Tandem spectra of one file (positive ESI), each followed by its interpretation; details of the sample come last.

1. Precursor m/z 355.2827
main peaks [> 10 %]	67.054 [C5H7+],81.070 [C6H9+],95.085 [C7H11+],107.085 [C8H11+],109.101 [C8H13+],121.101 [C9H13+],123.117 [C9H15+],135.117 [C10H15+],147.117 [C11H15+],245.226 [C18H29+],253.194 [C19H25+],263.236 [C18H31O+ (loss of C3H8O3)],271.205 [C19H27O+ (loss of C2H12O3)],315.193
Interpretation: C21H39O4+; most likely C21H38O4 as [M+H]+. No structure assigned. (p = 0.82). Observed at 402 s.

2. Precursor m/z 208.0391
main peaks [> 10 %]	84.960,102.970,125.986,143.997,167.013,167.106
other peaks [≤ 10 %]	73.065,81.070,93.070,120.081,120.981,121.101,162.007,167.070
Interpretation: Likely calcium adduct ion: CaC7H10N3O2+. (p = 0.53). Observed at 395 s.

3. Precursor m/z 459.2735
main peaks [> 10 %]	135.080 [C9H11O+],173.096 [C12H13O+],191.106 [C12H15O2+ (*C(C)(C)c1ccc(OCC2CO2)cc1)]
other peaks [≤ 10 %]	192.110,309.205 [C18H29O4+ (*C(C)(C)c1ccc(OCC(O)COCCOCCCC)cc1)],323.163
Interpretation: Likely CCCCOCCOCC(O)COc1ccc(C(C)(C)c2ccc(OCC3CO3)cc2)cc1 (C27H38O6, [M+H]+). (p = 0.71). Observed at 402 s.
Possible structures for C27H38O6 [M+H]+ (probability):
- 71% CCCCOCCOCC(O)COc1ccc(C(C)(C)c2ccc(OCC3CO3)cc2)cc1
- 29% other

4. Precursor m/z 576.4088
main peaks [> 10 %]	57.070 [C4H9+],87.044 [C4H7O2+],89.060 [C4H9O2+],121.065 [C8H9O+],133.086 [C6H13O3+],147.080 [C10H11O+],165.091 [C10H13O2+],177.112 [C8H17O4+],233.190 [C16H25O+],277.216 [C18H29O2+],447.258 [C22H39O9+],559.383 [C30H55O9+ (loss of NH3)],576.412 [C30H58NO9+ (precursor)]
other peaks [≤ 10 %]	321.241
Interpretation: [M+NH4]+ of C30H54O9; best candidate, uncertain: Anapoe-X-114, CC(C)(C)CC(C)(C)c1ccc(OCCOCCOCCOCCOCCOCCOCCOCCO)cc1. (p = 0.54). Observed at 400 s.
Possible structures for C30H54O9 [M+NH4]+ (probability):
- 54% Anapoe-X-114, CC(C)(C)CC(C)(C)c1ccc(OCCOCCOCCOCCOCCOCCOCCOCCO)cc1
- 11% CCCCCCCCc1ccc(OCCOCCOCCOCCOCCOCCOCCOCCO)cc1
- 35% other

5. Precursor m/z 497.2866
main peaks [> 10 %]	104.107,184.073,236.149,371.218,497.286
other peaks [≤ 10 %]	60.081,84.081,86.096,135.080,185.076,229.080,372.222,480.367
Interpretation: By mass alone: 135.080 C9H11O+, 104.107 C5H14NO+, 86.096 C5H12N+. Often a marker: 104.107 (choline); isomers are possible. No formula scored well. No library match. Observed at 399 s.

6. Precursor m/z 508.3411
main peaks [> 10 %]	69.070 [C5H9+],249.163 [C19H21+],250.171 [C19H22+•],251.179 [C19H23+],375.304 [C28H39+],376.307
other peaks [≤ 10 %]	57.070 [C4H9+],81.070 [C6H9+],83.085 [C6H11+],95.085 [C7H11+],170.057,195.003,337.273 [C21H37O3+],339.288 [C21H39O3+]
Interpretation: Best ion formula, uncertain: C32H46NO4+. A better scan would help confirm this. (p = 0.80). Observed at 396 s.

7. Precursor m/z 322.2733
main peaks [> 10 %]	62.060 [C2H8NO+],81.070 [C6H9+],322.273 [C20H36NO2+ (precursor)]
other peaks [≤ 10 %]	67.054 [C5H7+],93.070 [C7H9+],95.085 [C7H11+],107.085 [C8H11+],109.101 [C8H13+],121.101 [C9H13+],173.096 [C12H13O+]
Interpretation: A weak lead: NAE 18:3, C20H35NO2, [M+H]+. (p = 0.97). Observed at 403 s.

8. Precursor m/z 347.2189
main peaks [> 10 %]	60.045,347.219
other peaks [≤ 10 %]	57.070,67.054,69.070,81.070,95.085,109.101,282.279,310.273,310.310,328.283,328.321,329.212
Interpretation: Ion formula C19H32NaO4+; adduct and structure open. This ion alone may not settle the call. Observed at 395 s.

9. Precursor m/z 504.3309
main peaks [> 10 %]	71.049 [C4H7O+],81.070 [C6H9+],86.060,86.096,123.117 [C9H15+],135.080 [C9H11O+],173.096 [C12H13O+],191.106 [C12H15O2+],214.107 [C10H16NO4+],308.295 [C20H38NO+],332.229,412.283 [C26H38NO3+ (loss of C3H8O3)],463.282,504.338
Interpretation: Best ion formula, uncertain: C29H46NO6+. (p = 0.56). Observed at 402 s.

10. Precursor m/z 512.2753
main peaks [> 10 %]	135.080 [C9H11O+],227.083 [C12H16ClO2+],339.288 [C21H39O3+]
other peaks [≤ 10 %]	173.096 [C12H13O+],228.086,340.292,359.140,470.295
Interpretation: C27H43ClNO6+; most likely C27H39ClO6 as [M+NH4]+. No structure assigned. (p = 0.81). Observed at 397 s.
Possible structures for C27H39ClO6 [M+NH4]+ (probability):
- 19% CCCCOCCOCC(O)COc1ccc(C(C)(C)c2ccc(OCC(O)CCl)cc2)cc1 (in silico)
- 81% other

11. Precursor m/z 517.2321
main peaks [> 10 %]	481.255 [C27H38NaO6+ (loss of HCl)],517.232 [C27H39ClNaO6+ (precursor)]
other peaks [≤ 10 %]	67.054 [C5H7+],81.070 [C6H9+],95.085 [C7H11+],104.107,109.101 [C8H13+],245.226 [C18H29+],263.237 [C18H31O+],337.273 [C21H37O3+],482.259
Interpretation: C27H39ClNaO6+; most likely C27H39ClO6 as [M+Na]+. No structure assigned. (p = 0.80). Observed at 398 s.

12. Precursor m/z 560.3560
main peaks [> 10 %]	57.070 [C4H9+],69.070 [C5H9+],74.024 [C2H4NO2+],83.085 [C6H11+],88.039 [C3H6NO2+],104.107 [C5H14NO+],116.034 [C4H6NO3+],134.045 [C4H8NO4+],363.267 [C26H35O+],391.299 [C28H39O+],392.303,409.310 [C28H41O2+],427.320 [C28H43O3+],560.361 [C32H50NO7+ (precursor)]
Interpretation: C32H50NO7+; most likely C32H49NO7 as [M+H]+. No structure assigned. (p = 0.80). Observed at 396 s.

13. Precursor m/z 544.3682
main peaks [> 10 %]	57.070 [C4H9+],69.070 [C5H9+],83.085 [C6H11+],86.096,88.039,104.107,125.132 [C9H17+],134.045,146.982,269.189 [C19H25O+],339.288,365.319,393.314,485.263
Interpretation: Best ion formula, uncertain: C25H54NO11+. This spectrum alone may not be enough to confirm it. (p = 0.68). Observed at 401 s.

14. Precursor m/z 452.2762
main peaks [> 10 %]	236.089 [C10H15NNaO4+],434.266 [C26H37NNaO3+ (loss of H2O)],452.276 [C26H39NNaO4+ (precursor)]
other peaks [≤ 10 %]	69.070 [C5H9+],70.065 [C4H8N+],95.085 [C7H11+],100.112 [C6H14N+],184.133 [C10H18NO2+],194.117 [C11H16NO2+],212.128 [C11H18NO3+],257.187 [C16H26NaO+],380.219 [C22H31NNaO3+ (loss of C4H8O)],411.286,435.268
Interpretation: Likely Antibiotic PF 1052, CCC(C)C1C(=O)C(=C(O)C2C3C(C)CC(C)CC3C=CC2C2(C)OC2C)C(=O)N1C or a close isomer (C26H39NO4, [M+Na]+). (p = 0.78). Observed at 399 s.
Possible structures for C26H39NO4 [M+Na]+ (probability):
- 31% Antibiotic PF 1052, CCC(C)C1C(=O)C(=C(O)C2C3C(C)CC(C)CC3C=CC2C2(C)OC2C)C(=O)N1C
- 4% CC(C)CC1C(=O)C(=C(O)C2C3C(C)CC(C)CC3C=CC2C2(C)OC2C)C(=O)N1C
- 3% Myceliothermophin F, CC=C(C)C1C(C)=CC2(C)CC(C)(O)CCC2C1C(=O)C1=CC(O)(CC(C)C)NC1=O
- 62% other

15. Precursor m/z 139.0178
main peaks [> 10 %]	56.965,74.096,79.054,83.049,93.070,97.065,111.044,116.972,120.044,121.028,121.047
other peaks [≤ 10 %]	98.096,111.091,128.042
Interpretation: Likely calcium adduct ion: CaC4H7N2O+. A better scan would help confirm this. (p = 0.77). Observed at 393 s.

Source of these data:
Sample origin: Alternaria
Instrument: Q Exactive
Time: 3 weeks
Material: fungal culture extract
Extract: ethyl acetate
Method: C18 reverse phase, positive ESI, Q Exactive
Study: Chemical and Genetic Fungal Diversity
